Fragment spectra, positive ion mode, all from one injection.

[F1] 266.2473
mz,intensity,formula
266.2468,19,C17H32NO+ precursor
131.0488,79,
120.0445,11,
103.0546,29,C8H7+
85.0838,6,
84.0808,100,C5H10N+
Call: Composition C17H32NO+; not identified further. A better scan would help confirm this. (p = 0.97). It comes off at 549 s.

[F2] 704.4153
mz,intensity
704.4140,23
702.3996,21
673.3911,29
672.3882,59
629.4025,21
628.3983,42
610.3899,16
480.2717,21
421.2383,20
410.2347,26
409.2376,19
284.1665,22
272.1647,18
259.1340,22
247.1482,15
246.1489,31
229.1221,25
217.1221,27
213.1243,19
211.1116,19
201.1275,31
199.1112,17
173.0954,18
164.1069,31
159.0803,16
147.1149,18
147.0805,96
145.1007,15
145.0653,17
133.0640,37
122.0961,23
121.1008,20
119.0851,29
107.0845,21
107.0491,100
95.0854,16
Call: Mass differences fit CH4O to 672.3882. By mass alone: 164.1069 C10H14NO+, 145.1007 C11H13+, 122.0961 C8H12N+, 121.1008 C9H13+, 119.0851 C9H11+, 107.0491 C7H7O+, 95.0854 C7H11+. It comes off at 550 s.

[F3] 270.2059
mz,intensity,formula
270.2058,39,C15H28NO3+ precursor
253.2009,14,
252.1957,100,C15H26NO2+ (H2O lost)
168.1479,5,
167.1428,42,C11H19O+
132.0535,12,
131.0496,41,C9H7O+
120.0437,6,C7H6NO+
103.0537,21,C8H7+
97.1010,8,C7H13+
83.0852,16,C6H11+
Call: Likely formula C15H27NO3 ([M+H]+, ion C15H28NO3+). (p = 0.71). It comes off at 551 s.

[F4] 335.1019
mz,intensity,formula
335.1017,47,C19H15N2O4+ precursor
274.0614,5,
174.0551,15,C10H8NO2+
163.0580,8,
162.0548,100,C9H8NO2+
107.0480,6,
Call: [M+H]+ of C19H14N2O4; best candidate, uncertain: O=c1[nH]c2ccccc2c(O)c1Cc1c(O)c2ccccc2[nH]c1=O. (p = 0.56). It comes off at 550 s.
Chance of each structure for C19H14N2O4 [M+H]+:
- O=c1[nH]c2ccccc2c(O)c1Cc1c(O)c2ccccc2[nH]c1=O, p=56%
- other, p=44%

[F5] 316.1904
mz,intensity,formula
316.1906,100,C19H26NO3+ precursor
314.1750,21,
299.1618,5,
216.1017,7,C13H14NO2+
214.0861,7,C13H12NO2+
202.0855,9,C12H12NO2+
200.0704,5,C12H10NO2+
186.0916,19,C12H12NO+
174.0893,5,
173.0827,17,C11H11NO+•
172.0769,7,
144.0809,7,C10H10N+
137.0704,12,
Call: Likely formula C19H25NO3 ([M+H]+, ion C19H26NO3+). (p = 0.97). It comes off at 550 s.

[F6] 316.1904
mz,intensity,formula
316.1909,100,C19H26NO3+ precursor
314.1761,14,
216.1015,7,C13H14NO2+
214.0856,6,C13H12NO2+
202.0860,9,C12H12NO2+
186.0905,13,C12H12NO+
174.0898,6,
173.0836,14,C11H11NO+•
172.0750,7,C11H10NO+
144.0805,6,C10H10N+
137.0710,3,
Call: Likely formula C19H25NO3 ([M+H]+, ion C19H26NO3+). Likely class: Quinolines and derivatives. (p = 0.98). It comes off at 551 s.

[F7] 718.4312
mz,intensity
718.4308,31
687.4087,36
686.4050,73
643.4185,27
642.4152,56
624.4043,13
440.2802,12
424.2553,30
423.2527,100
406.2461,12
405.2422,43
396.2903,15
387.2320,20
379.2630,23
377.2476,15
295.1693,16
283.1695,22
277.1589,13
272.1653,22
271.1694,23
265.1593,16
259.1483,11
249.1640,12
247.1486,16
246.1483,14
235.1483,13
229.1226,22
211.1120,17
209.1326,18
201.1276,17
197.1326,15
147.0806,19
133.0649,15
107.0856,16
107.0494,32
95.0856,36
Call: Mass differences fit CH4O to 686.4050. By mass alone: 107.0856 C8H11+, 107.0494 C7H7O+, 95.0856 C7H11+. Candidate ion formulas, none certain: C43H60NO8+ 0.38. It comes off at 553 s.

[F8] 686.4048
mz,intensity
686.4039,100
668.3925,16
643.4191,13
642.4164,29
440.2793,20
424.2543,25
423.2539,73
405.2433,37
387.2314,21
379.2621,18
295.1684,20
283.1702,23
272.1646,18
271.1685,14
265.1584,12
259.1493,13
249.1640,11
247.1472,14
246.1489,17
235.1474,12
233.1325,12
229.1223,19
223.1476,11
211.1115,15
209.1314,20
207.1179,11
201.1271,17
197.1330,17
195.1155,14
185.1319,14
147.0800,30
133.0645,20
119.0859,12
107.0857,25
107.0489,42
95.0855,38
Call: Mass differences fit CO2 to 642.4164. By mass alone: 107.0857 C8H11+, 107.0489 C7H7O+, 95.0855 C7H11+. It comes off at 552 s.

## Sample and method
Organism or sample type: Burkholderia
Acquired on: impact
This injection: medium: LB; time: 48 h; strain: Burkholderia multivorans CF-1; extract: solid-phase extraction
Data set: Burkholderia trimethoprim LB
MassIVE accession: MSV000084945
